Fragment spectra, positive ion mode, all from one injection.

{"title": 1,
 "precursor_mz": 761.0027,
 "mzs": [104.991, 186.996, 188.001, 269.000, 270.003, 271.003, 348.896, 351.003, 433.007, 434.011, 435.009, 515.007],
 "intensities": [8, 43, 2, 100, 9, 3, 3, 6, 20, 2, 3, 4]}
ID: Likely salt cluster ion: C18H27O18Na10+. Estimated probability 0.63. Retention time: 639 s.

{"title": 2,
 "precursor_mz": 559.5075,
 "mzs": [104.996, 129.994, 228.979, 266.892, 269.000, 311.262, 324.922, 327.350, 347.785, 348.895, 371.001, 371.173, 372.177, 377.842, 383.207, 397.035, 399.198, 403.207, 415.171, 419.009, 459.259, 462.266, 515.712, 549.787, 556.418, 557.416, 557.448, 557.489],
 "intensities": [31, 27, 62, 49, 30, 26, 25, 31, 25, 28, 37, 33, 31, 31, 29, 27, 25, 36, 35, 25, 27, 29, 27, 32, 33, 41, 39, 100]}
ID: Ion formula C34H68N2NaO2+; adduct and structure open. Another ion of the same compound would help confirm this. Retention time: 590 s.

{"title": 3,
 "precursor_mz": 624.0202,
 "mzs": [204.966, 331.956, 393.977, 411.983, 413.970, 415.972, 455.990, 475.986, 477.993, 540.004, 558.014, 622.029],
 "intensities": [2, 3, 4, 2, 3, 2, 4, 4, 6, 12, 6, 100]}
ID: Likely inorganic or metal-containing ion. A better scan would help confirm this. Estimated probability 0.77. Retention time: 391 s.

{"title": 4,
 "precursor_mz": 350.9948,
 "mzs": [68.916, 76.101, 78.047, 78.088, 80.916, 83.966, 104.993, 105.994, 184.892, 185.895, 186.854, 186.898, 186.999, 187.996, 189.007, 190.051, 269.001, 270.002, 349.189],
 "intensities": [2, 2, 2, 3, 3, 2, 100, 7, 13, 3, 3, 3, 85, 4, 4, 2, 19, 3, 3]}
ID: Ranked ion formulas (unconfirmed): C10H8KN4O8+ 0.10. Retention time: 633 s.

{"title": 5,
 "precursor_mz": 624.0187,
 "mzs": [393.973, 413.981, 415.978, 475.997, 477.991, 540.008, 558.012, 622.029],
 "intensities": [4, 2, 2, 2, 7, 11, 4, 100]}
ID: Likely inorganic or metal-containing ion. A better scan would help confirm this. Estimated probability 0.77. Retention time: 345 s.

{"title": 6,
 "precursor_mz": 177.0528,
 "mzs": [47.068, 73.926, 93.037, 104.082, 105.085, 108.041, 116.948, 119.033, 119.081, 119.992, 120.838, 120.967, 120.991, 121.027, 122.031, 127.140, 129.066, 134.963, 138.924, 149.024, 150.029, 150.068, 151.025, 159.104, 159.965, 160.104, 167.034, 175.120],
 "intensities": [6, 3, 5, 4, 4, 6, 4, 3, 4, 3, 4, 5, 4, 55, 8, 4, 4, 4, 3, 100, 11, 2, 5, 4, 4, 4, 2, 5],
 "label": ["", "", "", "", "", "", "", "", "", "", "", "", "", "C7H5O2+ (loss of C3H4O)", "", "", "", "", "", "C8H5O3+ (loss of C2H4)", "", "", "", "", "", "", "", ""]}
ID: Ion formula C10H9O3+; adduct and structure open. A better scan would help confirm this. Estimated probability 0.98. Retention time: 347 s.
Structure candidates for C10H10O4 [M+H-H2O]+, most likely first: Monoethyl phthalate, CCOC(=O)c1ccccc1C(=O)O: 32%; not listed: 68%

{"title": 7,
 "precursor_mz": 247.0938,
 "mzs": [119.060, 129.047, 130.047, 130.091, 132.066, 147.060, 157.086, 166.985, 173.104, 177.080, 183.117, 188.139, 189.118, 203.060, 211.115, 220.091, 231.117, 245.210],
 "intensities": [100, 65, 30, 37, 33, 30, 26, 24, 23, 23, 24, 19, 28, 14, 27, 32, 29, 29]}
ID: Best ion formula, uncertain: C15H11N4+. A better scan would help confirm this. Retention time: 312 s.

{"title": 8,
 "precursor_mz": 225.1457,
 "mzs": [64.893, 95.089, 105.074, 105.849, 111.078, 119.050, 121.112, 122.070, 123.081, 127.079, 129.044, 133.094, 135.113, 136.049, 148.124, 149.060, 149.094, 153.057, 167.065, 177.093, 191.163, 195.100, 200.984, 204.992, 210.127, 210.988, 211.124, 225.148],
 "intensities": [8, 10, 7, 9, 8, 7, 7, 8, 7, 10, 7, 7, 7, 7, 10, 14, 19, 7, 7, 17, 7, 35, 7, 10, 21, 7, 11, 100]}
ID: Best ion formula, uncertain: C13H21O3+. A better scan would help confirm this. Retention time: 333 s.

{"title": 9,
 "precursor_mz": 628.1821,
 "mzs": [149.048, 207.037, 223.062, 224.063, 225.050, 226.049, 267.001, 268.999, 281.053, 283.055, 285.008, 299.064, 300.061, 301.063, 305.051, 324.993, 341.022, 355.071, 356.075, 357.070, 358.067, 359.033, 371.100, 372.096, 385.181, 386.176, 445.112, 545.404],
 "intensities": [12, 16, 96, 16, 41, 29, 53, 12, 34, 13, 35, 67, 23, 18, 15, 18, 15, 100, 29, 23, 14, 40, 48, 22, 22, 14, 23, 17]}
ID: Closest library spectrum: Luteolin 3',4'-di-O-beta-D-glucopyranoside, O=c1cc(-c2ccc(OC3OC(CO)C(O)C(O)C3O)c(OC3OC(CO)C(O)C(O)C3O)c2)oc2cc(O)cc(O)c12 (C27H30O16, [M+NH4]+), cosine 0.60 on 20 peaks; too weak to name it. Retention time: 589 s.

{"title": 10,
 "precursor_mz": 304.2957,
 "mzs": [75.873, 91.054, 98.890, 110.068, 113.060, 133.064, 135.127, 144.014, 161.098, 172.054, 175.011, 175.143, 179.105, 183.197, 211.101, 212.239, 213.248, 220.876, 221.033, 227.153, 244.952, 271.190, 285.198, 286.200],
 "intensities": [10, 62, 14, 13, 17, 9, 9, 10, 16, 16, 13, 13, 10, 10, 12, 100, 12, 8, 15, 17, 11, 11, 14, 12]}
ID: Ion formula C21H38N+; adduct and structure open. A better scan would help confirm this. Retention time: 382 s.

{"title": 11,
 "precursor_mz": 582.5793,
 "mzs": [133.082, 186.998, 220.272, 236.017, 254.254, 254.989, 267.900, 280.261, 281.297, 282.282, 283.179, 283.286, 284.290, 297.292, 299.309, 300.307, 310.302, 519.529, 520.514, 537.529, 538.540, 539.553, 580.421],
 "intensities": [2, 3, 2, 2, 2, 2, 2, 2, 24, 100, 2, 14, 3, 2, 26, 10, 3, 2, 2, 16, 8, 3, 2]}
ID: Ranked ion formulas (unconfirmed): C37H76NO3+ 0.33. Retention time: 592 s.

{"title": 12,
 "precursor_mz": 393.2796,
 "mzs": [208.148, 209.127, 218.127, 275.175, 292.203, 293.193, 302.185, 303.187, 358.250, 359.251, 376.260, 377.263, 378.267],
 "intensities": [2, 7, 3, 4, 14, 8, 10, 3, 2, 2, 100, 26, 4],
 "label": ["", "C11H17N2O2+", "", "C16H23N2O2+", "C16H26N3O2+", "", "", "", "", "", "C21H34N3O3+ (loss of NH3)", "", ""]}
ID: Tentatively CC(C)(C)C(=O)Nc1cc(NC(=O)C(C)(C)C)cc(NC(=O)C(C)(C)C)c1 (C21H33N3O3, [M+NH4]+). Class: Benzene and substituted derivatives. Estimated probability 0.64. Retention time: 369 s.
Structure candidates for C21H33N3O3 [M+NH4]+, most likely first: CC(C)(C)C(=O)Nc1cc(NC(=O)C(C)(C)C)cc(NC(=O)C(C)(C)C)c1: 64%; N-[3,5-bis(2-methylbutanoylamino)phenyl]-2-methylbutanamide, CCC(C)C(=O)Nc1cc(NC(=O)C(C)CC)cc(NC(=O)C(C)CC)c1: 5%; not listed: 31%

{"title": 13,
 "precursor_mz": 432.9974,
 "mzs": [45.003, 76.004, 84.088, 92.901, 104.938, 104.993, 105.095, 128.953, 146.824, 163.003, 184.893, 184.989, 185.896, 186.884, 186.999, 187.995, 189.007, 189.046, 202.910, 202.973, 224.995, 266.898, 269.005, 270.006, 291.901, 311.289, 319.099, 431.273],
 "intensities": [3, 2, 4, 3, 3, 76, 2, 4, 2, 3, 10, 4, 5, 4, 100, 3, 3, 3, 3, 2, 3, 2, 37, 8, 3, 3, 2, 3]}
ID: Likely salt cluster ion: C10H15O10Na6+. A better scan would help confirm this. Estimated probability 0.66. Retention time: 632 s.

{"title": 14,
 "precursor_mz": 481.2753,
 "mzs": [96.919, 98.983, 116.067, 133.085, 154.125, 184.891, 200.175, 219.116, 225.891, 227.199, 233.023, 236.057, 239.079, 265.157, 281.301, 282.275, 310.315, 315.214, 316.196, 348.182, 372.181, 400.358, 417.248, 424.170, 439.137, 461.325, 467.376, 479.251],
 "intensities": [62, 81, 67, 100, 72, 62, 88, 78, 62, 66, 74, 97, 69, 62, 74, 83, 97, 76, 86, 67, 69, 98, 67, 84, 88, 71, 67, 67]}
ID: Best ion formula, uncertain: C30H38N2NaO2+. Another ion of the same compound would help confirm this. Retention time: 605 s.

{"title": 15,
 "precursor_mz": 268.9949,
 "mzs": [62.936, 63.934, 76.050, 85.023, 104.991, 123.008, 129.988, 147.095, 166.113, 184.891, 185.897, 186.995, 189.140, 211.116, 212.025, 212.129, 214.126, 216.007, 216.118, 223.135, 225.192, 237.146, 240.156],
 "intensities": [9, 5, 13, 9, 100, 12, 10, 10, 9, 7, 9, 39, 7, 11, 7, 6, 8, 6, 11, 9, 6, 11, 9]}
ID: Likely salt cluster ion: C6H9O6Na4+. A better scan would help confirm this. Estimated probability 0.88. Retention time: 590 s.

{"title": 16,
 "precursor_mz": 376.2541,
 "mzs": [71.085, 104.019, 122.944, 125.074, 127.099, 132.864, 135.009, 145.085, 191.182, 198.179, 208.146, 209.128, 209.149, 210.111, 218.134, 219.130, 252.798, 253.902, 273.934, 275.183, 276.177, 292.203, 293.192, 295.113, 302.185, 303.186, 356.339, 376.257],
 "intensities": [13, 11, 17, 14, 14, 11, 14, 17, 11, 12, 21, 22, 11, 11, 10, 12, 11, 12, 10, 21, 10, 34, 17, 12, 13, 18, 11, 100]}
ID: Best ion formula, uncertain: C21H34N3O3+. A better scan would help confirm this. Retention time: 369 s.

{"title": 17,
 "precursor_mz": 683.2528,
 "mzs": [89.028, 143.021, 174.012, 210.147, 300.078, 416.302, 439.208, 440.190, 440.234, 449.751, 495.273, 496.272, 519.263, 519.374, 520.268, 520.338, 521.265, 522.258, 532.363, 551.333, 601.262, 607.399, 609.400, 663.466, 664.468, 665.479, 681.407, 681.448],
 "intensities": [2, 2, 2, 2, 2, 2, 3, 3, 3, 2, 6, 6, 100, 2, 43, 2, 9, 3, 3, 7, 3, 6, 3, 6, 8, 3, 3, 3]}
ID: Ranked ion formulas (unconfirmed): C32H43O16+ 0.32. Retention time: 598 s.

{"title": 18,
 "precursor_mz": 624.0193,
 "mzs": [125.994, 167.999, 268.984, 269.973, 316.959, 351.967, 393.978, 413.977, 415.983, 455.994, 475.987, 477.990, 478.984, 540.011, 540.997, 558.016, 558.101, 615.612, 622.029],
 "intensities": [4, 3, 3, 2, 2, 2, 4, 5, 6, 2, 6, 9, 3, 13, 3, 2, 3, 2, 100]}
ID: Likely inorganic or metal-containing ion. A better scan would help confirm this. Estimated probability 0.77. Retention time: 461 s.

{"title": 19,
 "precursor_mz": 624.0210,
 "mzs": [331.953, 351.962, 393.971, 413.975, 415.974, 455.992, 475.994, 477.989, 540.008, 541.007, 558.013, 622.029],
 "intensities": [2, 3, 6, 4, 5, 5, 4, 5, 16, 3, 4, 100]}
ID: Likely inorganic or metal-containing ion. A better scan would help confirm this. Estimated probability 0.73. Retention time: 316 s.

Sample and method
Mass spectrometer: impact
Preparation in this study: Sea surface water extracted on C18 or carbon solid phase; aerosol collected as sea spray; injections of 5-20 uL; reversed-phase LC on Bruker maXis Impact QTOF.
Extract: C18 solid-phase filter
Method: injection 20 uL
Material: sea surface water
Dataset: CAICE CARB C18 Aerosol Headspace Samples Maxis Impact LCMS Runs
